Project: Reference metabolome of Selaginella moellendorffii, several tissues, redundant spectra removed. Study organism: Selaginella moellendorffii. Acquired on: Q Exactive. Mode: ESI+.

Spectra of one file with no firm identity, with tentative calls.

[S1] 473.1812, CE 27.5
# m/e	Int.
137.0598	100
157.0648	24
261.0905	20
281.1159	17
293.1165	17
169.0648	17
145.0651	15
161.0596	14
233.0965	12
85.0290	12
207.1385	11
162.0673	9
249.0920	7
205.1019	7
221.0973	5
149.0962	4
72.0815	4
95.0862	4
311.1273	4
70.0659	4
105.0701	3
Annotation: [M+H-H2O]+ of C25H30O10; a weak lead is COc1cc(C2Oc3ccc(C=CCOC4OC(CO)C(O)C(O)C4O)cc3C2CO)ccc1O or something close to it. Class: 2-arylbenzofuran flavonoids. Confidence 0.52.
Peaks:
  85.0290 C4H5O2+
  137.0598 C8H9O2+
  145.0651 C10H9O+
  149.0962 C10H13O+
  157.0648 C11H9O+
  161.0596 C10H9O2+
  169.0648 C12H9O+
  205.1019 C16H13+
  207.1385 C13H19O2+
  221.0973 C16H13O+
  233.0965 C17H13O+
  249.0920 C17H13O2+
Possible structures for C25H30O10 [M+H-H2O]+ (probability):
  COc1cc(C2Oc3ccc(C=CCOC4OC(CO)C(O)C(O)C4O)cc3C2CO)ccc1O, p=0.34
  not listed, p=0.66

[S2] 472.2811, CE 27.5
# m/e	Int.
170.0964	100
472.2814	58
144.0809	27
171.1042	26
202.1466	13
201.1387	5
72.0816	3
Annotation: Ranked ion formulas (unconfirmed): C26H38N3O5+ 0.57. If right, neutral C26H37N3O5, [M+H]+. If C26H38N3O5+: fragment formulas: 201.1387 C13H17N2+, 170.0964 C12H12N+, 144.0809 C10H10N+. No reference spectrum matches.

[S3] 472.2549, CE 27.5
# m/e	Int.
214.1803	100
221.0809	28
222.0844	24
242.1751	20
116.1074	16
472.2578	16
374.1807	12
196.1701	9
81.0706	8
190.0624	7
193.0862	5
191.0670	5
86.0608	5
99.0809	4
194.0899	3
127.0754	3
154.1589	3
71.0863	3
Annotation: Low-mass fragments fit 116.1074 C6H14NO+, 81.0706 C6H9+. Formula: undetermined. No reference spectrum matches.

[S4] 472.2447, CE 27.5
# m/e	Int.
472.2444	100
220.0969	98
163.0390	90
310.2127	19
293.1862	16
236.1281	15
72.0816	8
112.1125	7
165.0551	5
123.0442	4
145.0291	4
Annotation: [M+H]+ of C25H33N3O6; best candidate, uncertain: O=C(C=Cc1ccc(O)c(O)c1)NCCCNCCCCNC(=O)CCc1ccc(O)c(O)c1. Class: Phenols. Confidence 0.62.
Peaks:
  72.0816 C4H10N+
  112.1125 C7H14N+
  163.0390 C9H7O3+
  165.0551 C9H9O3+
  220.0969 C12H14NO3+
  236.1281 C13H18NO3+
  293.1862 C16H25N2O3+ (C9H9NO3 lost)
  310.2127 C16H28N3O3+ (C9H6O3 lost)
  472.2444 C25H34N3O6+ (precursor)
Possible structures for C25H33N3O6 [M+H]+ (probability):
  O=C(C=Cc1ccc(O)c(O)c1)NCCCNCCCCNC(=O)CCc1ccc(O)c(O)c1, p=0.62
  not listed, p=0.38

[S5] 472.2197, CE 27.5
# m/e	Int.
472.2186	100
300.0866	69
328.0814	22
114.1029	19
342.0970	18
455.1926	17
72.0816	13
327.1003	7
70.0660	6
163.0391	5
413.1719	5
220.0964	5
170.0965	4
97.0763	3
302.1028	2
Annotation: Tentative composition C23H30N5O6+. Confidence 0.63.
Peaks:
  70.0660 C4H8N+
  72.0816 C4H10N+
  97.0763 C5H9N2+
  114.1029 C5H12N3+
  163.0391 C9H7O3+
  170.0965 C12H12N+
  220.0964 C12H14NO3+
  300.0866 C16H14NO5+ (C7H16N4O lost)
  327.1003 C20H13N3O2+•
  328.0814 C17H14NO6+ (C6H16N4 lost)
  342.0970 C18H16NO6+ (C5H14N4 lost)
  413.1719 C22H25N2O6+ (CH5N3 lost)
  455.1926 C23H27N4O6+ (NH3 lost)
  472.2186 C23H30N5O6+ (precursor)

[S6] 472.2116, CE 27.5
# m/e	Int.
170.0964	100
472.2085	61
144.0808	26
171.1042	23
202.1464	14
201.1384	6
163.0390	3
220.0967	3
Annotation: Low-mass fragments fit 170.0964 C12H12N+, 144.0808 C10H10N+. Ranked ion formulas (unconfirmed): C21H34N3O7S+ 0.30. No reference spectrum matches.

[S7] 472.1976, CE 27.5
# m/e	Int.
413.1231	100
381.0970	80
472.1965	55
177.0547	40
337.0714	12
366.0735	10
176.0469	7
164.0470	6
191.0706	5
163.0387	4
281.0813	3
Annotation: Ranked ion formulas (unconfirmed): C25H30NO8+ 0.30. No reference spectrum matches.

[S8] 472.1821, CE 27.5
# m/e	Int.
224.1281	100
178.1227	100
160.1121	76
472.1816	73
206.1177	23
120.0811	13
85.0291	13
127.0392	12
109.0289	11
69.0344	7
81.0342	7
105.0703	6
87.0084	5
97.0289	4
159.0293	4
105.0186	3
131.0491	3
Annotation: Ranked ion formulas (unconfirmed): C21H30NO11+ 0.85. If C21H30NO11+: peaks explained: 224.1281 C12H18NO3+, 206.1177 C12H16NO2+, 178.1227 C11H16NO+, 160.1121 C11H14N+, 127.0392 C6H7O3+, 109.0289 C6H5O2+, 105.0703 C8H9+, 97.0289 C5H5O2+, 87.0084 C3H3O3+, 85.0291 C4H5O2+, 81.0342 C5H5O+, 69.0344 C4H5O+. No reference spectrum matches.

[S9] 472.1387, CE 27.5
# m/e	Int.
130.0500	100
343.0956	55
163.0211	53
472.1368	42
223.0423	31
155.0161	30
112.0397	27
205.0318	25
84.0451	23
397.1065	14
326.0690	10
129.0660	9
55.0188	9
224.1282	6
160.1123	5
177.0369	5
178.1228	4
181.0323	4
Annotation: Tentative composition C19H26N3O9S+. Class: Carboxylic acids and derivatives. Confidence 0.53.
Peaks:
  55.0188 C3H3O+
  84.0451 C4H6NO+
  112.0397 C5H6NO2+
  129.0660 C5H9N2O2+
  130.0500 C5H8NO3+
  155.0161 C7H7O2S+
  160.1123 C11H14N+
  163.0211 C9H7OS+
  177.0369 C10H9OS+
  178.1228 C11H16NO+
  181.0323 C9H9O2S+
  205.0318 C11H9O2S+
  223.0423 C11H11O3S+
  224.1282 C12H18NO3+
  326.0690 C14H16NO6S+ (C5H10N2O3 lost)
  343.0956 C14H19N2O6S+ (C5H7NO3 lost)
  397.1065 C17H21N2O7S+ (C2H5NO2 lost)
  472.1368 C19H26N3O9S+ (precursor)
Possible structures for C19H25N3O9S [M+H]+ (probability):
  NC(CCC(=O)NC(CSC(C(=O)O)C(O)c1ccccc1)C(=O)NCC(=O)O)C(=O)O, p=0.46
  not listed, p=0.54

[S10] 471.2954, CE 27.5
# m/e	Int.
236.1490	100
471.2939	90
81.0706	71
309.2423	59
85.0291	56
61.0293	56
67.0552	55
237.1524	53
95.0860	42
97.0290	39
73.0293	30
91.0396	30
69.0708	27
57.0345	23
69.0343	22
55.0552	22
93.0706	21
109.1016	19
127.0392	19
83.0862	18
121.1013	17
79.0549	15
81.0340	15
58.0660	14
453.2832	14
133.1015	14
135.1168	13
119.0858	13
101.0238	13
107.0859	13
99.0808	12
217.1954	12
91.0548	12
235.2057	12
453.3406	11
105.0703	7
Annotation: Possibly a dimer of the ion at 236.1490. Losses from the precursor: C6H10O5 to 309.2423. Low-mass fragments fit 135.1168 C10H15+, 133.1015 C10H13+, 127.0392 C6H7O3+, 121.1013 C9H13+, 119.0858 C9H11+, 109.1016 C8H13+, 107.0859 C8H11+, 105.0703 C8H9+, 101.0238 C4H5O3+, 99.0808 C6H11O+, 97.0290 C5H5O2+, 95.0860 C7H11+, 93.0706 C7H9+, 91.0548 C7H7+, 91.0396 C3H7O3+, 85.0291 C4H5O2+, 83.0862 C6H11+, 81.0340 C5H5O+, 79.0549 C6H7+. Formula: undetermined. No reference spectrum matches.

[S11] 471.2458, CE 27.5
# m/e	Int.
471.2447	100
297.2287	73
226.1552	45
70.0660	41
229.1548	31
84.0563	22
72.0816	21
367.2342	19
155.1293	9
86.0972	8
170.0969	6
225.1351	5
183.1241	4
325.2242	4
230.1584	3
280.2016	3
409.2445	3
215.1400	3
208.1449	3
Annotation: Low-mass fragments fit 170.0969 C12H12N+, 155.1293 C7H15N4+. Formula: undetermined. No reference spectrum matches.

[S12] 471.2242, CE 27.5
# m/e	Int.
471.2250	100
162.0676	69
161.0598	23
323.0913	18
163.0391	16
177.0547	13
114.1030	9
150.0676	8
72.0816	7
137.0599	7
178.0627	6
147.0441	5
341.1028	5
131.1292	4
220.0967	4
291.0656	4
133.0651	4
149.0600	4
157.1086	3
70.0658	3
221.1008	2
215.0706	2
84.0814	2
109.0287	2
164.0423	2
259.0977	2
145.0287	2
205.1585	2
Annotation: Ranked ion formulas (unconfirmed): C24H31N4O6+ 0.64. If right, neutral C24H30N4O6, [M+H]+. If C24H31N4O6+: peaks explained: 341.1028 C19H17O6+, 323.0913 C19H15O5+, 220.0967 C12H14NO3+, 177.0547 C10H9O3+, 163.0391 C9H7O3+, 161.0598 C10H9O2+, 157.1086 C6H13N4O+, 149.0600 C9H9O2+, 147.0441 C9H7O2+, 137.0599 C8H9O2+, 133.0651 C9H9O+, 131.1292 C5H15N4+, 114.1030 C5H12N3+, 72.0816 C4H10N+. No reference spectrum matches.

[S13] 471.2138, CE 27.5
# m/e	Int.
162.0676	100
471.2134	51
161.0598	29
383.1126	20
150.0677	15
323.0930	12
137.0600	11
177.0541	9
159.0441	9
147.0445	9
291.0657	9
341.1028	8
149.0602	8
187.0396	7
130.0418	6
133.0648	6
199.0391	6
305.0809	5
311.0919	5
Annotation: Ranked ion formulas (unconfirmed): C25H31N2O7+ 0.34. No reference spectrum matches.

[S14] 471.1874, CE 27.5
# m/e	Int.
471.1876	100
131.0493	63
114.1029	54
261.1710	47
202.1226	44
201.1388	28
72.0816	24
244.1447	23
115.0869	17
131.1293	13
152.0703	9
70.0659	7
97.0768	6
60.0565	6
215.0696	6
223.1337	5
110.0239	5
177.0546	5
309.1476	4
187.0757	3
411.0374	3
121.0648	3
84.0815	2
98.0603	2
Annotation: Low-mass fragments fit 131.1293 C5H15N4+, 121.0648 C8H9O+, 115.0869 C5H11N2O+, 114.1029 C5H12N3+, 110.0239 C5H4NO2+, 97.0768 C5H9N2+. Ranked ion formulas (unconfirmed): C23H27N4O7+ 0.19. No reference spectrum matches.

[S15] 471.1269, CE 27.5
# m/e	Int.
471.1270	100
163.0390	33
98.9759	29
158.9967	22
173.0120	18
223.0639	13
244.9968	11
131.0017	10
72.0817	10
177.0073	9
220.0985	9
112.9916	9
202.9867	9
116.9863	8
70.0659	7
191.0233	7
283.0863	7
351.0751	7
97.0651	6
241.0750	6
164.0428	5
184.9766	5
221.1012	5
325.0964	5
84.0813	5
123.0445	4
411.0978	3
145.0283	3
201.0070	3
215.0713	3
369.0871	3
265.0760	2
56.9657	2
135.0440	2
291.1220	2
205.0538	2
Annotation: Low-mass fragments fit 123.0445 C7H7O2+, 97.0651 C6H9O+, 84.0813 C5H10N+. Formula: undetermined. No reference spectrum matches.

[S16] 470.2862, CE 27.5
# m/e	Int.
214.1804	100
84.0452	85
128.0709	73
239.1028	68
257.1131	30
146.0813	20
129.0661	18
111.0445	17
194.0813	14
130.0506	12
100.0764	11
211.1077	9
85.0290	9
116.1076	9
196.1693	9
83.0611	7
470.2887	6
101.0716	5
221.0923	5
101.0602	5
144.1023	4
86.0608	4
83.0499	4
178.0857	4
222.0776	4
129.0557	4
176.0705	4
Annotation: Tentative composition C23H40N3O7+. Confidence 0.63.
Peaks:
  83.0499 C5H7O+
  83.0611 C4H7N2+
  84.0452 C4H6NO+
  85.0290 C4H5O2+
  86.0608 C4H8NO+
  100.0764 C5H10NO+
  101.0602 C5H9O2+
  101.0716 C4H9N2O+
  111.0445 C6H7O2+
  116.1076 C6H14NO+
  128.0709 C6H10NO2+
  129.0661 C5H9N2O2+
  130.0506 C5H8NO3+
  144.1023 C7H14NO2+
  146.0813 C6H12NO3+
  178.0857 C10H12NO2+
  194.0813 C10H12NO3+
  196.1693 C12H22NO+
  211.1077 C10H15N2O3+
  214.1804 C12H24NO2+
  221.0923 C11H13N2O3+
  239.1028 C11H15N2O4+
  257.1131 C11H17N2O5+
  470.2887 C23H40N3O7+ (precursor)
